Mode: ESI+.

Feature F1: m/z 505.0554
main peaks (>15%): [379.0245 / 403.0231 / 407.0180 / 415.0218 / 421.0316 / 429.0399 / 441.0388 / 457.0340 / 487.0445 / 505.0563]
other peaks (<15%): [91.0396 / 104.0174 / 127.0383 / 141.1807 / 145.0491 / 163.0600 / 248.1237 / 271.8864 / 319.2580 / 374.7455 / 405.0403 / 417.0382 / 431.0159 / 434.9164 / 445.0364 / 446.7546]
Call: Neutral losses: H2O to 487.0445, CH2O2 + H2O to 441.0388. Candidate ion formulas, none certain: C27H14NaO9+ (87% of fragment height). RT 1.8 min.

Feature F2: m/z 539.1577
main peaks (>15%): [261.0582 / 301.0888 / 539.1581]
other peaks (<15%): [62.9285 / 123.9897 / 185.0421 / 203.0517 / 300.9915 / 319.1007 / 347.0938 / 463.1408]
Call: Tentative composition C19H32NaO16+. A better scan would help confirm this. (p = 0.73). RT 1.9 min.
Peak formulas, by exact mass: 185.0421: C6H10NaO5+; 261.0582: C8H14NaO8+; 301.0888: C11H18NaO8+; 319.1007: C11H20NaO9+; 347.0938: C12H20NaO10+; 463.1408: C17H28NaO13+; 539.1581: C19H32NaO16+ precursor

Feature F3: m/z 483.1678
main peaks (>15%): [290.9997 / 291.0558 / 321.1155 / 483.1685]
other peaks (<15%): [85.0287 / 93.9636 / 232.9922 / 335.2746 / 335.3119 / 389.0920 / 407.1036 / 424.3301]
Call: Neutral losses: C6H10O5 to 321.1155. By mass alone: 85.0287 C4H5O2+. RT 1.9 min.

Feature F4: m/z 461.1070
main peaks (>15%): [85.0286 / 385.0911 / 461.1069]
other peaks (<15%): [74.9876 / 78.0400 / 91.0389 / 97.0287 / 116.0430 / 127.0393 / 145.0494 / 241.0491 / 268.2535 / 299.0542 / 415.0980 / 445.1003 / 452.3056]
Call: Tentative composition C22H21O11+. (p = 0.79). RT 1.9 min.
Peak formulas, by exact mass: 85.0286: C4H5O2+; 91.0389: C3H7O3+; 97.0287: C5H5O2+; 127.0393: C6H7O3+; 145.0494: C6H9O4+; 241.0491: C14H9O4+; 299.0542: C16H11O6+; 385.0911: C20H17O8+; 461.1069: C22H21O11+ precursor

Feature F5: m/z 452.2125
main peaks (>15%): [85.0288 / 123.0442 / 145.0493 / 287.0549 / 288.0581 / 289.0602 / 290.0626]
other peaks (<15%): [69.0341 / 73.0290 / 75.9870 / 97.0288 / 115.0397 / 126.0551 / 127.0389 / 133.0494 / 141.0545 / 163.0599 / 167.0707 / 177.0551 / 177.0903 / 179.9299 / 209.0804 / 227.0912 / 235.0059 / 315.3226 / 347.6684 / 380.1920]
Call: Tentative composition C19H34NO11+. (p = 0.60). RT 1.9 min.
Peak formulas, by exact mass: 73.0290: C3H5O2+; 85.0288: C4H5O2+; 97.0288: C5H5O2+; 115.0397: C5H7O3+; 123.0442: C7H7O2+; 127.0389: C6H7O3+; 133.0494: C5H9O4+; 141.0545: C7H9O3+; 145.0493: C6H9O4+; 167.0707: C9H11O3+; 177.0551: C10H9O3+; 209.0804: C11H13O4+; 227.0912: C11H15O5+; 288.0581: C7H14NO11+; 290.0626: C11H14O9+•

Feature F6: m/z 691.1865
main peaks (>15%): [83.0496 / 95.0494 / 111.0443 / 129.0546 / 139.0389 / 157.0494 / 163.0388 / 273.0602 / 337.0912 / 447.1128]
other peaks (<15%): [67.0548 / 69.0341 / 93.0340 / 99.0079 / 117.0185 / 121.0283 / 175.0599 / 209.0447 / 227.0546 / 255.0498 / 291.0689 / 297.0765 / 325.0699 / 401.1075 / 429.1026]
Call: Tentative composition C32H35O17+. (p = 0.64). RT 1.9 min.
Peak formulas, by exact mass: 69.0341: C4H5O+; 83.0496: C5H7O+; 93.0340: C6H5O+; 95.0494: C6H7O+; 99.0079: C4H3O3+; 111.0443: C6H7O2+; 117.0185: C4H5O4+; 121.0283: C7H5O2+; 129.0546: C6H9O3+; 139.0389: C7H7O3+; 157.0494: C7H9O4+; 163.0388: C9H7O3+; 175.0599: C7H11O5+; 209.0447: C10H9O5+; 227.0546: C10H11O6+; 273.0602: C11H13O8+; 297.0765: C17H13O5+; 325.0699: C18H13O6+; 337.0912: C16H17O8+; 401.1075: C17H21O11+; 429.1026: C18H21O12+; 447.1128: C18H23O13+

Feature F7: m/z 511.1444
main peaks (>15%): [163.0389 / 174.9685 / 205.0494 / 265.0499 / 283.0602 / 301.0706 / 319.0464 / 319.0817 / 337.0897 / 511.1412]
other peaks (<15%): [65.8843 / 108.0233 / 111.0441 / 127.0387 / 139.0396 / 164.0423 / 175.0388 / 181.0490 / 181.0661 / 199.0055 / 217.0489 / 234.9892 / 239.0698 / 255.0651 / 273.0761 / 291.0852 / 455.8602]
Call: Tentative composition C23H27O13+. (p = 0.60). RT 2.3 min.
Peak formulas, by exact mass: 111.0441: C6H7O2+; 127.0387: C6H7O3+; 139.0396: C7H7O3+; 163.0389: C9H7O3+; 175.0388: C10H7O3+; 181.0490: C9H9O4+; 181.0661: C13H9O+; 205.0494: C11H9O4+; 217.0489: C12H9O4+; 239.0698: C15H11O3+; 255.0651: C15H11O4+; 265.0499: C16H9O4+; 273.0761: C15H13O5+; 283.0602: C16H11O5+; 301.0706: C16H13O6+; 319.0464: C15H11O8+; 319.0817: C16H15O7+; 511.1412: C23H27O13+ precursor

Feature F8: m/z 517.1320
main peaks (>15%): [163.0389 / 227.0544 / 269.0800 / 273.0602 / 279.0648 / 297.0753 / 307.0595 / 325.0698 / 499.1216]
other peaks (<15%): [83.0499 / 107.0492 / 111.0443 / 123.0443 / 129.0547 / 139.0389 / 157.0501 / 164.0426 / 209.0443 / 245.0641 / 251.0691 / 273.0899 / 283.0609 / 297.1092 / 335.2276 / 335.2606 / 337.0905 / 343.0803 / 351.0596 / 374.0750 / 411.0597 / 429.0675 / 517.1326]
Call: [M+H]+ of C25H24O12; a weak lead is Isochlorogenic acid A, O=C(C=Cc1ccc(O)c(O)c1)OC1CC(O)(C(=O)O)CC(OC(=O)C=Cc2ccc(O)c(O)c2)C1O or something close to it. (p = 0.57). RT 2.8 min.
Peak formulas, by exact mass: 107.0492: C7H7O+; 111.0443: C6H7O2+; 123.0443: C7H7O2+; 129.0547: C6H9O3+; 139.0389: C7H7O3+; 163.0389: C9H7O3+; 209.0443: C10H9O5+; 227.0544: C10H11O6+; 269.0800: C16H13O4+; 273.0602: C11H13O8+; 279.0648: C17H11O4+; 297.0753: C17H13O5+; 307.0595: C18H11O5+; 325.0698: C18H13O6+; 343.0803: C18H15O7+; 517.1326: C25H25O12+ precursor

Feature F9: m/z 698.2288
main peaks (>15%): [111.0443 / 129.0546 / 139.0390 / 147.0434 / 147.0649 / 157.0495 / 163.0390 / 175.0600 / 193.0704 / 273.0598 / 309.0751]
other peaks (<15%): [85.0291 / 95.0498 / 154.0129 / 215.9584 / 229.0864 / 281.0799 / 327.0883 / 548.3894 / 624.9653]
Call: Tentative composition C31H40NO17+. (p = 0.60). RT 3.1 min.
Peak formulas, by exact mass: 85.0291: C4H5O2+; 95.0498: C6H7O+; 111.0443: C6H7O2+; 129.0546: C6H9O3+; 139.0390: C7H7O3+; 147.0434: C9H7O2+; 147.0649: C6H11O4+; 154.0129: C6H4NO4+; 157.0495: C7H9O4+; 163.0390: C9H7O3+; 175.0600: C7H11O5+; 193.0704: C7H13O6+; 229.0864: C14H13O3+; 273.0598: C11H13O8+; 281.0799: C17H13O4+; 309.0751: C18H13O5+; 327.0883: C18H15O6+

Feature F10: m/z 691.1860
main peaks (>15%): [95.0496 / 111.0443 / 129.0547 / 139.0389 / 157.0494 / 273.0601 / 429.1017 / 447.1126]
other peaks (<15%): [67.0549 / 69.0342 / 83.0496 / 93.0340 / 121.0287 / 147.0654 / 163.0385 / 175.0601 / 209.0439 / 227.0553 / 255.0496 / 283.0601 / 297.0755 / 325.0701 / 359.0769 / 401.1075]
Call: Tentative composition C32H35O17+. (p = 0.64). RT 3.5 min.
Peak formulas, by exact mass: 69.0342: C4H5O+; 83.0496: C5H7O+; 95.0496: C6H7O+; 111.0443: C6H7O2+; 121.0287: C7H5O2+; 129.0547: C6H9O3+; 139.0389: C7H7O3+; 157.0494: C7H9O4+; 163.0385: C9H7O3+; 175.0601: C7H11O5+; 209.0439: C10H9O5+; 227.0553: C10H11O6+; 273.0601: C11H13O8+; 297.0755: C17H13O5+; 325.0701: C18H13O6+; 401.1075: C17H21O11+; 429.1017: C18H21O12+; 447.1126: C18H23O13+

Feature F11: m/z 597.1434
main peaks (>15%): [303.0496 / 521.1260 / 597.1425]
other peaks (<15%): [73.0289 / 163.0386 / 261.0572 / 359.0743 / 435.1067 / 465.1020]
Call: Tentative composition C26H29O16+. Class: Flavonoids. (p = 0.79). RT 3.5 min.
Peak formulas, by exact mass: 73.0289: C3H5O2+; 163.0386: C9H7O3+; 303.0496: C15H11O7+; 435.1067: C24H19O8+; 465.1020: C21H21O12+; 597.1425: C26H29O16+ precursor

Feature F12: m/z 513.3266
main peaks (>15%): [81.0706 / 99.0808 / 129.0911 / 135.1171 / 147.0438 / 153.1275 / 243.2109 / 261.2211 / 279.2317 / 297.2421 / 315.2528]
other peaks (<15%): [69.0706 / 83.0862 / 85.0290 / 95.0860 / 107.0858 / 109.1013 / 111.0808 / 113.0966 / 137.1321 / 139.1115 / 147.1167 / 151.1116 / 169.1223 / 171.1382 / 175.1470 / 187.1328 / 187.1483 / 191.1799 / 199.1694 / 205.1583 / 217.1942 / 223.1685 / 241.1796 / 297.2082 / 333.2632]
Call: Neutral losses: C6H12O6 to 333.2632. By mass alone: 147.1167 C11H15+, 137.1321 C10H17+, 135.1171 C10H15+, 113.0966 C7H13O+, 111.0808 C7H11O+, 109.1013 C8H13+, 107.0858 C8H11+, 99.0808 C6H11O+, 95.0860 C7H11+, 85.0290 C4H5O2+, 83.0862 C6H11+, 81.0706 C6H9+. RT 3.7 min.

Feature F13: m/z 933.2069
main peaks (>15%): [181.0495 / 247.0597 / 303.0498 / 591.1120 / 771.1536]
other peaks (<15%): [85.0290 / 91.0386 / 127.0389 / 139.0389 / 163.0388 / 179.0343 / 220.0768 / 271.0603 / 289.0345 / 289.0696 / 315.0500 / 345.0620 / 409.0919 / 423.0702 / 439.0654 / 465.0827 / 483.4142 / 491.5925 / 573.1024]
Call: Neutral losses: C6H10O5 to 771.1536. By mass alone: 85.0290 C4H5O2+. RT 3.9 min.

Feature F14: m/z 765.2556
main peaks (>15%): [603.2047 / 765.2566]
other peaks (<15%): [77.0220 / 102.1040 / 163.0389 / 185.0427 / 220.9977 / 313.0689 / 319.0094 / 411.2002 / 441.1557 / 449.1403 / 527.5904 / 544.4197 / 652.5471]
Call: [M+Na]+ of C34H46O18; a weak lead is Eleutheroside E, COc1cc(C2OCC3C(c4cc(OC)c(OC5OC(CO)C(O)C(O)C5O)c(OC)c4)OCC23)cc(OC)c1OC1OC(CO)C(O)C(O)C1O or something close to it. (p = 0.66). RT 4.0 min.
Structure candidates for C34H46O18 [M+Na]+, most likely first: Eleutheroside E, COc1cc(C2OCC3C(c4cc(OC)c(OC5OC(CO)C(O)C(O)C5O)c(OC)c4)OCC23)cc(OC)c1OC1OC(CO)C(O)C(O)C1O, p=0.66; COc1cc(C2OCC3C(c4ccc(OC)c(OC5OC(CO)C(O)C(O)C5O)c4OC)OCC23)cc(OC)c1OC1OC(CO)C(O)C(O)C1O, p=0.06; COc1cc(C2OCC3C(c4cc(OC)c(OC5OC(OC)C(O)C(O)C5O)c(OC)c4)OCC23)cc(OC)c1OC1OC(CO)C(O)C(O)C1O, p=0.04; COc1cc(C2OCC3C(c4cc(OC)c(OC5OC(CO)C(O)C(O)C5O)c(OC)c4)OCC23)cc(CO)c1OC1OC(CO)C(O)C(O)C1O, p=0.03; something else, p=0.21
Peak formulas, by exact mass: 163.0389: C9H7O3+; 185.0427: C6H10NaO5+; 313.0689: C15H14NaO6+; 441.1557: C24H25O8+; 449.1403: C20H26NaO10+; 603.2047: C28H36NaO13+; 765.2566: C34H46NaO18+ precursor

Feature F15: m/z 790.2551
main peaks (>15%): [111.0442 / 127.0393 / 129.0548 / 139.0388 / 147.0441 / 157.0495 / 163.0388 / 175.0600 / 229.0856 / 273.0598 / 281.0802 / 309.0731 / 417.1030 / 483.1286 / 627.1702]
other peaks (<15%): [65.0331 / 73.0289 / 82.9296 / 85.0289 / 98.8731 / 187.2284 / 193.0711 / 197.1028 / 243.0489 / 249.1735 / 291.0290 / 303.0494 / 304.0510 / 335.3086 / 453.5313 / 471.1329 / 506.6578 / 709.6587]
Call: Tentative composition C37H44NO18+. (p = 0.57). RT 4.1 min.
Peak formulas, by exact mass: 73.0289: C3H5O2+; 85.0289: C4H5O2+; 111.0442: C6H7O2+; 127.0393: C6H7O3+; 129.0548: C6H9O3+; 139.0388: C7H7O3+; 147.0441: C9H7O2+; 157.0495: C7H9O4+; 163.0388: C9H7O3+; 175.0600: C7H11O5+; 193.0711: C7H13O6+; 197.1028: C7H17O6+; 229.0856: C14H13O3+; 273.0598: C11H13O8+; 281.0802: C17H13O4+; 303.0494: C15H11O7+; 304.0510: C7H14NO12+; 417.1030: C17H21O12+; 483.1286: C25H23O10+; 627.1702: C31H31O14+

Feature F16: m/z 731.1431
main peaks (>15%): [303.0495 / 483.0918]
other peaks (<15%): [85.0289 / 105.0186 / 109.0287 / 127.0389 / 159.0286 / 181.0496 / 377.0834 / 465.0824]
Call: Ion C31H32NaO19+, likely [M+Na]+ of C31H32O19; structure open. (p = 0.77). RT 4.2 min.
Peak formulas, by exact mass: 85.0289: C4H5O2+; 105.0186: C3H5O4+; 109.0287: C6H5O2+; 127.0389: C6H7O3+; 159.0286: C6H7O5+

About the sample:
Sample origin: Vaccinium angustifolium
Mass spectrometer: Orbitrap Fusion
Material: leaf
Setting: botanical garden, adult live plants
Dataset: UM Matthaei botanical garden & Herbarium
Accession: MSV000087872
